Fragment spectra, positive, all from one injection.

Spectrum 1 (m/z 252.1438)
104.1070 | 100.00% [C5H14NO+]; 252.1440 | 85.21% [C10H22NO6+ (precursor)]; 132.1017 | 15.09% [C6H14NO2+]; 105.1116 | 4.47%; 164.0185 | 2.19%
Annotation?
Likely formula C10H22NO6 ([M]+, ion C10H22NO6+). (p = 0.79). Observed at 113 s.
Structure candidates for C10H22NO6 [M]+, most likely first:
- C[N+](C)(C)CCOC(=O)C(O)C(O)C(O)CO (in silico), p=0.20
- something else, p=0.80

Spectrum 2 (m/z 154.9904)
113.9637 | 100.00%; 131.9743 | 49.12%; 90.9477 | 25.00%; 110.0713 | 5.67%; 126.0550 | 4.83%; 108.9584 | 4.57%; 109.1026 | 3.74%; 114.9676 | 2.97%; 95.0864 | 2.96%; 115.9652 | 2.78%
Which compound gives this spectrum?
Reads as iron adduct ion (FeC4H7N2O+). (p = 0.92). Observed at 113 s.

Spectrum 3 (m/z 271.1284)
166.0499 | 100.00% [C8H8NO3+]; 138.0549 | 30.47% [C7H8NO2+]; 194.0447 | 16.78% [C9H8NO4+ (C3H11NO lost)]; 167.0534 | 11.68%; 226.0712 | 11.15% [C10H12NO5+ (C2H7N lost)]; 110.0600 | 6.61% [C6H8NO+]; 122.0599 | 4.22% [C7H8NO+]; 103.0240 | 3.35%; 150.0550 | 2.78%; 139.0583 | 2.65%
Which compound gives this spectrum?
Tentative composition C12H19N2O5+. (p = 0.52). Observed at 114 s.
Structure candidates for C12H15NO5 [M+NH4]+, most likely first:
- CCOC1Oc2cc(OC)ccc2N(OC)C1=O (in silico), p=0.11
- something else, p=0.89

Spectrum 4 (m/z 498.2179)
171.0652 | 100.00% [C8H11O4+]; 157.0496 | 23.41% [C7H9O4+]; 111.0440 | 13.23% [C6H7O2+]; 153.0546 | 10.52% [C8H9O3+]; 172.0686 | 9.30%; 83.0493 | 5.40% [C5H7O+]; 139.0389 | 2.64%; 157.0855 | 2.24%; 447.3467 | 2.20%
Best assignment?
Likely formula C20H32O13 ([M+NH4]+, ion C20H36NO13+). (p = 0.83). Observed at 114 s.

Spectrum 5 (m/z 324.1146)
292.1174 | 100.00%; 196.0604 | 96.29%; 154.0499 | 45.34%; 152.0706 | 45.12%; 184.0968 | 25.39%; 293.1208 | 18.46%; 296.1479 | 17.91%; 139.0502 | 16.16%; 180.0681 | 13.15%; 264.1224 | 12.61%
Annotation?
Fragments with one fitting formula: 139.0502 C6H7N2O2+. Formula: undetermined. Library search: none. Observed at 116 s.

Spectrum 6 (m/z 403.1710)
208.0605 | 100.00% [C10H10NO4+]; 178.0493 | 41.50% [C9H8NO3+]; 226.0710 | 13.62% [C10H12NO5+]; 177.0546 | 12.70% [C10H9O3+]; 196.0604 | 12.10% [C9H10NO4+]; 180.0656 | 10.62% [C9H10NO3+]; 179.0529 | 4.77%; 145.0285 | 3.49%; 150.0549 | 3.41%; 193.0373 | 2.59%
What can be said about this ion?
Likely formula C17H23NO9 ([M+NH4]+, ion C17H27N2O9+). (p = 0.88). Observed at 117 s.

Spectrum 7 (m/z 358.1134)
178.0499 | 100.00% [C9H8NO3+]; 150.0550 | 20.08% [C8H8NO2+]; 179.0533 | 10.91%; 196.0605 | 7.17% [C9H10NO4+]
Identity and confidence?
[M+H]+ of C15H19NO9; probably HMBOA + O-Hex, COc1ccc2c(c1)OC(OC1OC(CO)C(O)C(O)C1O)C(=O)N2 or a near isomer. (p = 0.75). Observed at 117 s.
Structure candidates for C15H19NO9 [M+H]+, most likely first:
- HMBOA + O-Hex, COc1ccc2c(c1)OC(OC1OC(CO)C(O)C(O)C1O)C(=O)N2, p=0.75
- COc1ccc2c(c1)OC(C1OC(CO)C(O)C(O)C1O)C(=O)N2O, p=0.03
- something else, p=0.22

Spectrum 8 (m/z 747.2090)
194.0446 | 100.00% [C9H8NO4+]; 166.0498 | 89.94% [C8H8NO3+]; 212.0552 | 31.86% [C9H10NO5+]; 195.0482 | 11.33%; 167.0533 | 8.47%; 110.0600 | 5.19% [C6H8NO+]; 138.0549 | 4.48% [C7H8NO2+]; 123.0440 | 3.78%; 213.0585 | 3.46%; 95.0490 | 3.08%
What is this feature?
Tentative composition C30H39N2O20+. Class: Organooxygen compounds. (p = 0.88). Observed at 119 s.
Structure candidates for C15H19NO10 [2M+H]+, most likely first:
- DIMBOA + O-Hex, COc1ccc2c(c1)OC(OC1OC(CO)C(O)C(O)C1O)C(=O)N2O, p=0.30
- something else, p=0.70

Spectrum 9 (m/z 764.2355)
194.0447 | 100.00% [C9H8NO4+]; 166.0499 | 92.19% [C8H8NO3+]; 212.0553 | 71.68% [C9H10NO5+]; 195.0482 | 10.65%; 167.0533 | 7.62%; 213.0587 | 7.57%; 85.0285 | 5.96% [C4H5O2+]; 138.0549 | 5.18% [C7H8NO2+]; 110.0600 | 3.66%; 294.0277 | 3.65%
What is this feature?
Tentative composition C30H42N3O20+. This ion alone may not settle the call. (p = 0.58). Observed at 119 s.

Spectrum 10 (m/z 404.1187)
224.0553 | 100.00% [C10H10NO5+]; 196.0603 | 77.69% [C9H10NO4+]; 181.0368 | 22.09% [C8H7NO4+•]; 225.0591 | 14.44%; 137.0471 | 13.64% [C7H7NO2+•]; 153.0547 | 10.50% [C8H9O3+]; 197.0637 | 9.08%; 179.0576 | 5.19%; 123.0440 | 4.00% [C7H7O2+]; 242.0656 | 3.94%
Which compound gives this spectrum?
Tentatively COc1ccc2c(c1OC)OC(OC1OC(CO)C(O)C(O)C1O)C(=O)N2O or a related isomer (C16H21NO11, [M+H]+). Class: Organooxygen compounds. (p = 0.58). Observed at 120 s.
Structure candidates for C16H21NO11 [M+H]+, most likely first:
- COc1ccc2c(c1OC)OC(OC1OC(CO)C(O)C(O)C1O)C(=O)N2O, p=0.58
- COc1cc2c(cc1OC)N(O)C(=O)C(OC1OC(CO)C(O)C(O)C1O)O2 (in silico), p=0.03
- something else, p=0.39

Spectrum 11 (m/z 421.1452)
224.0554 | 100.00% [C10H10NO5+]; 196.0603 | 69.82% [C9H10NO4+]; 225.0592 | 14.89%; 181.0369 | 14.81% [C8H7NO4+•]; 242.0657 | 13.54% [C10H12NO6+]; 197.0638 | 8.45%; 137.0471 | 7.10%; 153.0543 | 7.01% [C8H9O3+]; 179.0575 | 2.56%; 168.0655 | 2.15%
What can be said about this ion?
[M+NH4]+ of C16H21NO11; probably COc1ccc2c(c1OC)OC(OC1OC(CO)C(O)C(O)C1O)C(=O)N2O or a near isomer. Class: Organooxygen compounds. (p = 0.72). Observed at 122 s.
Structure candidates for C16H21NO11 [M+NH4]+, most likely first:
- COc1ccc2c(c1OC)OC(OC1OC(CO)C(O)C(O)C1O)C(=O)N2O, p=0.72
- something else, p=0.28

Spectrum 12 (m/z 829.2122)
426.1005 | 100.00%; 185.0420 | 61.23% [C6H10NaO5+]; 231.0474 | 34.86%; 427.1041 | 19.43%; 191.0553 | 13.76% [C7H11O6+]; 203.0524 | 11.77% [C6H12NaO6+]; 186.0484 | 3.67%; 218.0426 | 3.27%; 232.0509 | 3.07%; 246.0369 | 2.89%
Best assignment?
Tentative composition C32H42N2NaO22+. (p = 0.54). Observed at 122 s.

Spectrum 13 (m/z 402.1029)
177.0546 | 100.00% [C10H9O3+]; 145.0284 | 27.61% [C9H5O2+]; 224.0554 | 15.59% [C10H10NO5+]; 178.0581 | 13.00%; 196.0604 | 11.65% [C9H10NO4+]; 181.0367 | 3.21%; 146.0317 | 3.08%; 117.0335 | 3.07%; 163.0388 | 2.48%
Identity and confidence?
Likely formula C16H16O11 ([M+NH4]+, ion C16H20NO11+). (p = 0.86). Observed at 124 s.
Structure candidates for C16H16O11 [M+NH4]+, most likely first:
- 2-Feruloylhydroxycitric acid, COc1cc(C=CC(=O)OC(C(=O)O)C(O)(CC(=O)O)C(=O)O)ccc1O, p=0.30
- something else, p=0.70

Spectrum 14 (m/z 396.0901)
185.0421 | 100.00% [C6H10NaO5+]; 231.0475 | 38.60% [C7H12NaO7+]; 203.0524 | 17.77% [C6H12NaO6+]; 396.0904 | 10.31% [C15H19NNaO10+ (precursor)]; 186.0456 | 7.98%; 379.0881 | 4.84%; 185.0192 | 3.54%; 161.0448 | 3.53%; 169.0472 | 3.03%; 216.0268 | 2.95%
Identity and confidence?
[M+Na]+ of C15H19NO10; probably DIMBOA + O-Hex, COc1ccc2c(c1)OC(OC1OC(CO)C(O)C(O)C1O)C(=O)N2O or a near isomer. (p = 0.85). Observed at 125 s.
Structure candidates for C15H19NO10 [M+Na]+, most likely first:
- DIMBOA + O-Hex, COc1ccc2c(c1)OC(OC1OC(CO)C(O)C(O)C1O)C(=O)N2O, p=0.85
- something else, p=0.15

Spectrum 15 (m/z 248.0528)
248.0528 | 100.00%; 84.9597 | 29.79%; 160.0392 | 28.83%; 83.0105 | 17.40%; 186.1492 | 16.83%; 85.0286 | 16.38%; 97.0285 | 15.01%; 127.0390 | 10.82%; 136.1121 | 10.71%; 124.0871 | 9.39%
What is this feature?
Composition C10H11NNaO5+; not identified further. This ion alone may not settle the call. Observed at 125 s.

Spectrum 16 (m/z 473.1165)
248.0528 | 100.00% [C10H11NNaO5+]; 249.0560 | 14.03%; 225.0734 | 4.55% [C9H14NaO5+]; 160.0369 | 4.01% [C7H7NNaO2+]; 83.0104 | 3.75%; 193.0473 | 3.42%; 387.1261 | 2.46%; 188.0317 | 2.23%
Identity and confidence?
Tentative composition C20H22N2NaO10+. (p = 0.57). Observed at 125 s.

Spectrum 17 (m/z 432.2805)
89.0597 | 100.00% [C4H9O2+ from *CCOCCO]; 133.0859 | 65.82% [C6H13O3+ from *CCOCCOCCO]; 177.1122 | 19.54% [C8H17O4+ from *CCOCCOCCOCCO]; 415.2538 | 17.52% [C18H39O10+ (NH3 lost)]; 134.0893 | 6.12%; 375.1175 | 5.40%; 87.0441 | 5.37% [C4H7O2+]; 251.1250 | 4.38%; 90.0630 | 3.98%; 221.1385 | 3.58%
Which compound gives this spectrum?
[M+NH4]+ of C18H38O10, probably Nonaethylene glycol, OCCOCCOCCOCCOCCOCCOCCOCCOCCO. Class: Organooxygen compounds. (p = 0.87). Observed at 126 s.
Structure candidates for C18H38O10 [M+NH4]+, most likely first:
- Nonaethylene glycol, OCCOCCOCCOCCOCCOCCOCCOCCOCCO, p=0.87
- something else, p=0.13

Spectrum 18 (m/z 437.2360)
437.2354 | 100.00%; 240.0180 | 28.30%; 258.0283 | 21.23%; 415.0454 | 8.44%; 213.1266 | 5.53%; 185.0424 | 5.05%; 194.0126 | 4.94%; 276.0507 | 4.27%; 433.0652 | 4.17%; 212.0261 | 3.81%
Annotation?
Composition C18H38NaO10+; not identified further. This ion alone may not settle the call. Observed at 127 s.

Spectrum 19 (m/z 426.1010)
185.0420 | 100.00% [C6H10NaO5+]; 231.0475 | 39.06% [C7H12NaO7+]; 426.1014 | 24.84% [C16H21NNaO11+ (precursor)]; 191.0552 | 22.55% [C7H11O6+]; 203.0526 | 20.79% [C6H12NaO6+]; 240.0178 | 19.25%; 84.9599 | 18.53%; 280.0164 | 14.39%; 252.0384 | 13.73%; 258.0285 | 13.72%
Annotation?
Likely formula C16H21NO11 ([M+Na]+, ion C16H21NNaO11+). This scan alone may not settle the call. (p = 0.86). Observed at 127 s.
Structure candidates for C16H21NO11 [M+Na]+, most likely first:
- COc1ccc2c(c1OC)OC(OC1OC(CO)C(O)C(O)C1O)C(=O)N2O, p=0.38
- COc1ccc2c(c1)OC(O)(C1(O)C(O)OC(CO)C(O)C1O)C(=O)N2OC, p=0.04
- COc1cc2c(cc1OC)N(O)C(=O)C(OC1OC(CO)C(O)C(O)C1O)O2 (in silico), p=0.03
- COc1c(CO)ccc2c1OC(OC1OC(CO)C(O)C(O)C1O)C(=O)N2O, p=0.03
- something else, p=0.52

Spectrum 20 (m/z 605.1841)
443.1310 | 100.00% [C21H24NaO9+]; 254.0330 | 30.03%; 444.1343 | 29.22%; 272.0437 | 25.95%; 605.1829 | 23.52% [C27H34NaO14+ (precursor)]; 294.0279 | 19.79%; 312.0383 | 16.81%; 270.0281 | 16.41%; 380.0963 | 7.97%; 288.0382 | 5.92%
Which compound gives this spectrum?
Likely formula C27H34O14 ([M+Na]+, ion C27H34NaO14+). (p = 0.81). Observed at 128 s.

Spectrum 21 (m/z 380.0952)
380.0955 | 100.00% [C15H19NNaO9+ (precursor)]; 349.0775 | 30.08% [C14H16NNaO8+•]; 169.0470 | 23.16% [C6H10NaO4+]; 157.0473 | 18.84% [C5H10NaO4+]; 96.0183 | 17.16%; 218.0421 | 16.24% [C9H9NNaO4+]; 113.0210 | 16.21% [C3H6NaO3+]; 185.0422 | 15.80% [C6H10NaO5+]; 141.0521 | 14.15% [C5H10NaO3+]; 127.0366 | 14.12% [C4H8NaO3+]
Best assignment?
Likely formula C15H19NO9 ([M+Na]+, ion C15H19NNaO9+). (p = 0.79). Observed at 129 s.
Structure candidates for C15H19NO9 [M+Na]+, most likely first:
- CON1C(=O)C(OC2OC(CO)C(O)C(O)C2O)Oc2ccccc21, p=0.45
- something else, p=0.55

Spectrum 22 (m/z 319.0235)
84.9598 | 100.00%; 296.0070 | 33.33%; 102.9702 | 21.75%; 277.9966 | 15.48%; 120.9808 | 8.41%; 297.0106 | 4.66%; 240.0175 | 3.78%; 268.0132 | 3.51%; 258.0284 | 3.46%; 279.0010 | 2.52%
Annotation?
Reads as calcium adduct ion (CaC12H11N2O6+). (p = 0.58). Observed at 129 s.

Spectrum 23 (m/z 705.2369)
705.2367 | 100.00% [C32H42NaO16+ (precursor)]; 543.1816 | 8.91% [C26H32NaO11+]; 544.1945 | 2.41%; 309.0990 | 1.77% [C15H17O7+]; 185.0435 | 1.37% [C8H9O5+]; 604.0645 | 1.36%; 203.0527 | 1.13% [C6H12NaO6+]; 128.0802 | 1.05%; 99.9941 | 0.96%
Annotation?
Tentatively Pinoresinol diglucoside, COc1cc(C2OCC3C(c4ccc(OC5OC(CO)C(O)C(O)C5O)c(OC)c4)OCC23)ccc1OC1OC(CO)C(O)C(O)C1O or a related isomer (C32H42O16, [M+Na]+). (p = 0.66). Observed at 130 s.
Structure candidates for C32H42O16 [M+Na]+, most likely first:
- Pinoresinol diglucoside, COc1cc(C2OCC3C(c4ccc(OC5OC(CO)C(O)C(O)C5O)c(OC)c4)OCC23)ccc1OC1OC(CO)C(O)C(O)C1O, p=0.66
- something else, p=0.34

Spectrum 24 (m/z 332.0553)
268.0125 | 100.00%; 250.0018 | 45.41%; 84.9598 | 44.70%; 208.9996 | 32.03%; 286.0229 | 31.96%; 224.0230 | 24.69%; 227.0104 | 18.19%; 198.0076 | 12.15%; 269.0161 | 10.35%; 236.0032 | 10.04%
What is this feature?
Likely metal adduct ion. (p = 0.58). Observed at 130 s.

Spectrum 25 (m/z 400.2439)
400.2441 | 100.00% [C19H34N3O6+ (precursor)]; 368.2181 | 91.89% [C18H30N3O5+ (CH4O lost)]; 277.1906 | 59.08% [C16H25N2O2+]; 110.0712 | 53.71% [C5H8N3+]; 177.0546 | 46.92% [C10H9O3+]; 322.2118 | 29.17% [C17H28N3O3+ (C2H6O3 lost)]; 369.2212 | 25.81%; 156.0768 | 24.11% [C6H10N3O2+]; 145.0283 | 16.28% [C9H5O2+]; 278.1938 | 13.23%
What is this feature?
Tentative composition C19H34N3O6+. (p = 0.51). Observed at 131 s.

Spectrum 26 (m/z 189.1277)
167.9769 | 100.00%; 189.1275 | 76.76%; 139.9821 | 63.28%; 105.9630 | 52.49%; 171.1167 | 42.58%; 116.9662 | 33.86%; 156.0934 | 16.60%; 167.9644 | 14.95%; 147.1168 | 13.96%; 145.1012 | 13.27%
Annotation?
Tentative composition C13H17O+. Some main peaks are unassigned, so the spectrum may be mixed. Observed at 132 s.

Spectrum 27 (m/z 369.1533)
207.0993 | 100.00% [C10H16NaO3+]; 369.1522 | 61.62% [C16H26NaO8+ (precursor)]; 185.0421 | 45.75% [C6H10NaO5+]; 177.0547 | 29.13% [C10H9O3+]; 91.0542 | 23.03% [C7H7+]; 208.1058 | 12.71%; 147.0439 | 11.78% [C9H7O2+]; 124.0870 | 10.46%; 145.0285 | 9.60% [C9H5O2+]; 336.1131 | 6.63%
What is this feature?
Likely formula C16H26O8 ([M+Na]+, ion C16H26NaO8+). (p = 0.70). Observed at 133 s.

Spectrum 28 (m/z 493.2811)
493.2806 | 100.00% [C28H37N4O4+ (precursor)]; 265.0855 | 33.01% [C17H13O3+]; 155.1179 | 21.50% [C8H15N2O+]; 251.0697 | 12.15% [C16H11O3+]; 229.2029 | 12.13% [C11H25N4O+]; 464.2538 | 9.25% [C27H34N3O4+ (CH3N lost)]; 98.0964 | 8.32% [C6H12N+]; 119.0492 | 8.02% [C8H7O+]; 266.0888 | 7.32%; 120.0577 | 6.78% [C8H8O+•]
What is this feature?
Tentatively O=C1C2c3cc(ccc3OC2c2ccc(O)cc2)C2CC(O)=NCCCN1CCCCNCCCN2 or a related isomer (C28H36N4O4, [M+H]+). Class: 2-arylbenzofuran flavonoids. (p = 0.52). Observed at 133 s.
Structure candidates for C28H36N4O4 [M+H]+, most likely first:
- O=C1C2c3cc(ccc3OC2c2ccc(O)cc2)C2CC(O)=NCCCN1CCCCNCCCN2, p=0.35
- O=C1CC2NCCCNCCCCN(CCCN1)C(=O)C=Cc1ccc(O)c(c1)Oc1ccc2cc1, p=0.12
- O=C1CC2NCCCNCCCCN(CCCN1)C(=O)C1c3c(cccc32)OC1c1ccc(O)cc1, p=0.11
- O=C1CC2NCCCCNCCCN(CCCN1)C(=O)C1c3cc2ccc3OC1c1ccc(O)cc1, p=0.06
- something else, p=0.36

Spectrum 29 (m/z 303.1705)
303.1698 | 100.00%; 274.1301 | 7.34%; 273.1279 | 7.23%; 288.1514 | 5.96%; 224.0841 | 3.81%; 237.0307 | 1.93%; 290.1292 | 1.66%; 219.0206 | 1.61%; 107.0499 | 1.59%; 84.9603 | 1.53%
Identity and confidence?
Tentative composition C17H23N2O3+. Observed at 134 s.

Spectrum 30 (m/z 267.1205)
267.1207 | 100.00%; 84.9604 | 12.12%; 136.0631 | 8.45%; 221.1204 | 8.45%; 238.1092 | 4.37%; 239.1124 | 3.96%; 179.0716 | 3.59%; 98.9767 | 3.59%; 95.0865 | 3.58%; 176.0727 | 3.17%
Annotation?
Fragments with one fitting formula: 95.0865 C7H11+. Formula: undetermined. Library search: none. Observed at 134 s.

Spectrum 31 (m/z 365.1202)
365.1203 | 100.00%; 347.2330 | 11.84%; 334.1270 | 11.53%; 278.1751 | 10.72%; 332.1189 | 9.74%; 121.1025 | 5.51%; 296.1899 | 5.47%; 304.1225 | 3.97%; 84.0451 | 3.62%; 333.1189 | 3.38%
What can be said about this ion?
Tentative composition C16H22NaO8+. This scan alone may not settle the call. Observed at 134 s.

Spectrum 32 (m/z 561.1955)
561.1941 | 100.00% [C26H34NaO12+ (precursor)]; 202.0601 | 11.17% [C10H11NaO3+•]; 203.0554 | 11.13% [C8H11O6+]; 232.0700 | 10.02% [C11H13NaO4+•]; 185.0441 | 5.45% [C8H9O5+]; 201.0387 | 2.54% [C8H9O6+]; 147.0449 | 2.26% [C9H7O2+]; 351.1254 | 2.09% [C12H24NaO10+]; 399.1491 | 2.04%; 113.0210 | 1.64% [C3H6NaO3+]
What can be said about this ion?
Tentatively COc1cc(C(OC2OC(CO)C(O)C(O)C2O)C(CO)Oc2ccc(C=CCO)cc2OC)ccc1O or a related isomer (C26H34O12, [M+Na]+). (p = 0.52). Observed at 134 s.
Structure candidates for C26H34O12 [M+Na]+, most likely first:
- COc1cc(C(OC2OC(CO)C(O)C(O)C2O)C(CO)Oc2ccc(C=CCO)cc2OC)ccc1O, p=0.23
- COc1ccc(C(OC2OC(CO)C(O)C(O)C2O)C(CO)Oc2ccc(C=CCO)cc2OC)cc1O, p=0.10
- Citrusin A, COc1cc(C=CCO)ccc1OC(CO)C(O)c1ccc(OC2OC(CO)C(O)C(O)C2O)c(OC)c1, p=0.06
- COc1cc(C(O)C(COC2OC(CO)C(O)C(O)C2O)Oc2ccc(C=CCO)cc2OC)ccc1O, p=0.05
- something else, p=0.56

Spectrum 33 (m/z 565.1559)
379.0812 | 100.00%; 409.0915 | 80.96%; 427.1024 | 80.76% [C22H19O9+]; 325.0703 | 76.56% [C18H13O6+]; 391.0809 | 66.50%; 349.0708 | 61.33%; 511.1230 | 52.59% [C26H23O11+ (3 H2O lost)]; 295.0592 | 52.49% [C17H11O5+]; 337.0698 | 47.49% [C19H13O6+]; 481.1124 | 35.64% [C25H21O10+ (CH8O4 lost)]
What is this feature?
Composition C26H29O14+; not identified further. Class: Flavonoids. (p = 1.00). Observed at 135 s.

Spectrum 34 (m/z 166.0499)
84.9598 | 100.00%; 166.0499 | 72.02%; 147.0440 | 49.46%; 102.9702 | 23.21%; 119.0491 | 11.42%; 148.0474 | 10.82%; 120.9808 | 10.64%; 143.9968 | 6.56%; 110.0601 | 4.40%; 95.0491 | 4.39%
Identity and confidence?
Composition C8H8NO3+; not identified further. Some main peaks are unassigned, so the spectrum may be mixed. Observed at 135 s.

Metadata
Organism: Zea mays with Bacillus subtilis
Mass spectrometer: Q-Exactive
Preparation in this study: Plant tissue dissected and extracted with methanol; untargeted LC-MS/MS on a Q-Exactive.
Extract: methanol
Treatment: Bacillus subtilis inoculation
Material: corn plant tissue
Project: Corn-Bacillus Interaction V
Tags: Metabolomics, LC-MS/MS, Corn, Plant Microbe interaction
